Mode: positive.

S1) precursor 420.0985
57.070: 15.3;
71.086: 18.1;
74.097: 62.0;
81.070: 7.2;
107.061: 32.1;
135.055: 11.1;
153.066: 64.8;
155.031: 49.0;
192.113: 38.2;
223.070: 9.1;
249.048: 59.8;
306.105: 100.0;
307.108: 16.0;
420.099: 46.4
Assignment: Low-mass fragments fit 135.055 C7H7N2O+, 107.061 C6H7N2+, 81.070 C6H9+, 74.097 C4H12N+, 71.086 C5H11+, 57.070 C4H9+. Eluted at 485 s.

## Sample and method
Source given for the study: environmental samples
Mass spectrometer: Q Exactive HF
Preparation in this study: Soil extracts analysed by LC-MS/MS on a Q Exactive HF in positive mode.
Setting: forest
Method: positive mode LC-MS/MS, Q Exactive HF
Material: forest soil
Dataset: Tuebingen Forest Soil Meta-Metabolome
Tags: Soil, Meta-Metabolome
